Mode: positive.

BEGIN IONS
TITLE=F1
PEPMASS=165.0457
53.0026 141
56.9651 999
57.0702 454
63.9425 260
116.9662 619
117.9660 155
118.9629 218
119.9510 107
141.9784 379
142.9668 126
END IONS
Formula: undetermined. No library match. Retention 5.0 min.

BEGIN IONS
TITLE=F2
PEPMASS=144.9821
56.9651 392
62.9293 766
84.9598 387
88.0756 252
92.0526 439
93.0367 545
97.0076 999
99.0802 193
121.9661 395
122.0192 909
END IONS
Reads as inorganic or metal-containing ion. This scan alone may not settle the call. (p = 0.78). Retention 5.0 min.

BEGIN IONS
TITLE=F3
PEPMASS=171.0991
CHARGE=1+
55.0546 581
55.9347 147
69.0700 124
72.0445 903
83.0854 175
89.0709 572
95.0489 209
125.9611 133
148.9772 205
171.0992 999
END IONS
Formula: undetermined. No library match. Retention 5.0 min.

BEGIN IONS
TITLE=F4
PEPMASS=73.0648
53.0026 82
53.0389 25
55.0546 999 C4H7+
56.0579 34
58.9980 32
59.5214 50
60.9579 110
68.5264 48
71.0293 45
73.0648 346 C4H9O+ (precursor)
END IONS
C4H9O+; most likely C4H8O as [M+H]+. No structure assigned. Likely class: Organooxygen compounds. (p = 0.96). Retention 5.0 min.
Ranked candidates for C4H8O [M+H]+: 2-methylpropanal, CC(C)C=O 33%; Butanone, CCC(C)=O 11%; something else 56%

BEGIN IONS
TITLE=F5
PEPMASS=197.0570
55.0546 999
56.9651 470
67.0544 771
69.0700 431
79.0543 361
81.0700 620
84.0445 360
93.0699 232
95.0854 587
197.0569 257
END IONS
Low-mass fragments fit 93.0699 C7H9+, 84.0445 C4H6NO+, 79.0543 C6H7+, 69.0700 C5H9+, 67.0544 C5H7+, 55.0546 C4H7+. Possible markers: 84.0445 (glutamate or glutamine fragment). Formula: undetermined. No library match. Retention 5.0 min.

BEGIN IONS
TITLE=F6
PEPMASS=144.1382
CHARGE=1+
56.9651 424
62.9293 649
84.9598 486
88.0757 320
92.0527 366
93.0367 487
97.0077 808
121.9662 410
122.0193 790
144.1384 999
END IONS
C8H18NO+; most likely C8H17NO as [M+H]+. No structure assigned. Some main peaks are unassigned, so the spectrum may be mixed. Retention 5.0 min.

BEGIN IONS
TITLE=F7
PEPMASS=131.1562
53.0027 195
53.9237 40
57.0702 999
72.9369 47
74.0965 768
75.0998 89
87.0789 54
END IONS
Low-mass fragments fit 74.0965 C4H12N+, 57.0702 C4H9+. Formula: undetermined. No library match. Retention 5.0 min.

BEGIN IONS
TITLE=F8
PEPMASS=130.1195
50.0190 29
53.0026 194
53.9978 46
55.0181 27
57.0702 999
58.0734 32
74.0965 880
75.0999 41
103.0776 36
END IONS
Low-mass fragments fit 74.0965 C4H12N+. Formula: undetermined. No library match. Retention 5.1 min.

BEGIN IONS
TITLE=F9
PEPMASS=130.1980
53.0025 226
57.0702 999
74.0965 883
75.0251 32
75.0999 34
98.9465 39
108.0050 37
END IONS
Formula: undetermined. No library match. Retention 5.1 min.

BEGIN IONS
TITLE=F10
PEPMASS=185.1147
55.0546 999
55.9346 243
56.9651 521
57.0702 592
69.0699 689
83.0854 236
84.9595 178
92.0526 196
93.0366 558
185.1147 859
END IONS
Low-mass fragments fit 57.0702 C4H9+. Formula: undetermined. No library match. Retention 5.1 min.

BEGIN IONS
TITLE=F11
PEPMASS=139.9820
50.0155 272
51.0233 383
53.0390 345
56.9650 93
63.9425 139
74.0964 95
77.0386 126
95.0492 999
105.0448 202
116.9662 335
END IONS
Formula: undetermined. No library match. Retention 5.1 min.

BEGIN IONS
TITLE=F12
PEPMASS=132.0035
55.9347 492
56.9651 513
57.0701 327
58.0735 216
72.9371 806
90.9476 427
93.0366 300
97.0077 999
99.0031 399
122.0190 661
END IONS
Formula: undetermined. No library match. Retention 5.1 min.

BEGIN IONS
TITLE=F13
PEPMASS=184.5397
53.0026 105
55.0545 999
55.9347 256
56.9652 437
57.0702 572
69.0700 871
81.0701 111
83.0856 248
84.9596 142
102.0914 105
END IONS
Formula: undetermined. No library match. Retention 5.1 min.

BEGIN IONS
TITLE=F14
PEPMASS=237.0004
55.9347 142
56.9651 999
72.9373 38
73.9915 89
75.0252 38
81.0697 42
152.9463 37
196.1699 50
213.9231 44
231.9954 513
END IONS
Reads as inorganic or metal-containing ion. (p = 0.80). Retention 5.1 min.

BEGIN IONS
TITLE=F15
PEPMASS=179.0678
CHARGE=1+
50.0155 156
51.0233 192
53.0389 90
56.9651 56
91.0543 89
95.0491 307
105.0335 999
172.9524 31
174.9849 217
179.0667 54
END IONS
Low-mass fragments fit 53.0389 C4H5+, 51.0233 C4H3+. Formula: undetermined. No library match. Retention 5.1 min.

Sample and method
Source: Homo sapiens
MS platform: Q Exactive
Study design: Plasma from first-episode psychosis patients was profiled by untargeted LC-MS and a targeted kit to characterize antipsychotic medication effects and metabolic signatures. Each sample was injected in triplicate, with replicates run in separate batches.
Clinical group: first episode psychosis
Material: plasma
Title: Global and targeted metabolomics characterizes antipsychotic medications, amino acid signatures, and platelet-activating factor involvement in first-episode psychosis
